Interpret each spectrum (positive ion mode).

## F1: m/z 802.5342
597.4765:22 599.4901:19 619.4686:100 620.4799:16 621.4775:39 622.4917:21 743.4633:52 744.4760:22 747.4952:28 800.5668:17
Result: A weak lead: PC 36:5, C44H78NO8P, [M+Na]+. RT = 10.6 min.
Peak formulas, by exact mass: 622.4917 C35H70NNaO4P+ | 743.4633 C41H69NaO8P+ (C3H9N lost)

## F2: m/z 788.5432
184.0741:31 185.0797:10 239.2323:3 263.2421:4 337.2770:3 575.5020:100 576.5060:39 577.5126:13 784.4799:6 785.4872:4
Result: C42H79NO10P+; most likely C42H78NO10P as [M+H]+. No structure assigned. Class: Glycerophospholipids. A better scan would help confirm this. RT = 10.7 min.
Chance of each structure for C42H78NO10P [M+H]+: CCCCCC=CCC=CCCCCCCCC(=O)OC(COC(=O)CCCCCCCCCCCCCCC)COP(=O)(O)OCCNC(C)C(=O)O, p=0.23 | other, p=0.77
Peak formulas, by exact mass: 184.0741 C5H15NO4P+ | 575.5020 C37H67O4+

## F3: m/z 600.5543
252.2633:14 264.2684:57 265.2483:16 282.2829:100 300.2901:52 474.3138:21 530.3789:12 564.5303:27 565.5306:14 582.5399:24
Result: Composition C36H74NO5+; not identified further. A better scan would help confirm this. Some main peaks are unassigned, so the spectrum may be mixed. RT = 10.7 min

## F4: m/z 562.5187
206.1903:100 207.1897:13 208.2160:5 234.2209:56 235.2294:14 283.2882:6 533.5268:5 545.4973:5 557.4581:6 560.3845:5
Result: A weak lead: Cer 36:3;O2, C36H67NO3, [M+H]+. RT = 10.8 min.
Peak formulas, by exact mass: 206.1903 C14H24N+ | 234.2209 C16H28N+

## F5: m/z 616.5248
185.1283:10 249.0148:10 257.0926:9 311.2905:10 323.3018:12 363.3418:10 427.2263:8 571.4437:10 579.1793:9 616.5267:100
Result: Composition C37H71NNaO4+; not identified further. This ion alone may not settle the call. RT = 10.9 min

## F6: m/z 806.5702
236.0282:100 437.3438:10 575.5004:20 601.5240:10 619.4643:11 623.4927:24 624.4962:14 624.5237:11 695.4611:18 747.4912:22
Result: Tentative composition C46H81NO8P+. A better scan would help confirm this. RT = 11.0 min

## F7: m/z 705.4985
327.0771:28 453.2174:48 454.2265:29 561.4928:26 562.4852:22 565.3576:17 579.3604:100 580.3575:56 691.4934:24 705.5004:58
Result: Tentative composition C45H70O4P+. A better scan would help confirm this. RT = 11.1 min.
Chance of each structure for C45H69O4P [M+H]+: tris(2-nonylphenyl) phosphate, CCCCCCCCCc1ccccc1OP(=O)(Oc1ccccc1CCCCCCCCC)Oc1ccccc1CCCCCCCCC, p=0.15 | tris(4-nonylphenyl) phosphate, CCCCCCCCCc1ccc(OP(=O)(Oc2ccc(CCCCCCCCC)cc2)Oc2ccc(CCCCCCCCC)cc2)cc1, p=0.04 | other, p=0.81
Peak formulas, by exact mass: 327.0771 C18H16O4P+ | 453.2174 C27H34O4P+ | 454.2265 C27H35O4P+• | 579.3604 C36H52O4P+

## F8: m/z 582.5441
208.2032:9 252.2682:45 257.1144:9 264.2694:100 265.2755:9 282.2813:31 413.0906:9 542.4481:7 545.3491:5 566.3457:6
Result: A weak lead: Cer 36:1;O3, C36H71NO4, [M+H]+. A better scan would help confirm this. RT = 11.1 min.
Peak formulas, by exact mass: 252.2682 C17H34N+ | 264.2694 C18H34N+

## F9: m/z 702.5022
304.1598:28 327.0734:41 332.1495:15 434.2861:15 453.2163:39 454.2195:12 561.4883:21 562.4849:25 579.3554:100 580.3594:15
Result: Tentative composition C38H73NO8P+. A better scan would help confirm this. Some main peaks are unassigned, so the spectrum may be mixed. RT = 11.2 min

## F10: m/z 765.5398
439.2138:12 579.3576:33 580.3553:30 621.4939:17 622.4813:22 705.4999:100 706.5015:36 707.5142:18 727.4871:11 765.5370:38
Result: Tentative composition C42H79NaO8P+. This ion alone may not settle the call. Some main peaks are unassigned, so the spectrum may be mixed. RT = 11.2 min

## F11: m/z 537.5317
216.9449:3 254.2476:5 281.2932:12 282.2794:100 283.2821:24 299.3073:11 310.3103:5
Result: [M+H]+ of C34H68N2O2; a weak lead is N-[2-(hexadecanoylamino)ethyl]hexadecanamide, CCCCCCCCCCCCCCCC(=O)NCCNC(=O)CCCCCCCCCCCCCCC or something close to it. A better scan would help confirm this. RT = 11.3 min.
Chance of each structure for C34H68N2O2 [M+H]+: N-[2-(hexadecanoylamino)ethyl]hexadecanamide, CCCCCCCCCCCCCCCC(=O)NCCNC(=O)CCCCCCCCCCCCCCC, p=0.68 | other, p=0.32
Peak formulas, by exact mass: 254.2476 C16H32NO+ | 282.2794 C18H36NO+ | 310.3103 C20H40NO+

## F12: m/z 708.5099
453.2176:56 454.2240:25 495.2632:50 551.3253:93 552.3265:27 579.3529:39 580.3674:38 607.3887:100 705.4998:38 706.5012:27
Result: Tentative composition C49H67NNaO+. RT = 11.4 min.
Peak formulas, by exact mass: 453.2176 C32H30NaO+ | 495.2632 C35H36NaO+ | 551.3253 C39H44NaO+ | 580.3674 C41H49NaO+• | 607.3887 C43H52NaO+

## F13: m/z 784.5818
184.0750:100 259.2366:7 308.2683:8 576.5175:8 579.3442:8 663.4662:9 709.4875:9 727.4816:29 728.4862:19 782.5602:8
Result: Likely the lipid PC 36:3 (C44H82NO8P, [M+H]+). RT = 11.5 min.
Peak formulas, by exact mass: 184.0750 C12H10NO+

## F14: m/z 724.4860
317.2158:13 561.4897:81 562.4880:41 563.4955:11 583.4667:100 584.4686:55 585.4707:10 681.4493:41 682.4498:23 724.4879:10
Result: Tentative composition C38H72NNaO8P+. RT = 12.1 min.
Peak formulas, by exact mass: 561.4897 C36H65O4+ | 583.4667 C36H64NaO4+ | 724.4879 C38H72NNaO8P+ precursor

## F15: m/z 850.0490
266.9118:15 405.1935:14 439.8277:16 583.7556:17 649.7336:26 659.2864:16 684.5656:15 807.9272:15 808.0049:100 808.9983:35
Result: Losses from the precursor: C3H6 to 808.0049. No formula scored well. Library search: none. RT = 12.4 min

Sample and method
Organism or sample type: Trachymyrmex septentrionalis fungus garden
Acquired on: maXis
Study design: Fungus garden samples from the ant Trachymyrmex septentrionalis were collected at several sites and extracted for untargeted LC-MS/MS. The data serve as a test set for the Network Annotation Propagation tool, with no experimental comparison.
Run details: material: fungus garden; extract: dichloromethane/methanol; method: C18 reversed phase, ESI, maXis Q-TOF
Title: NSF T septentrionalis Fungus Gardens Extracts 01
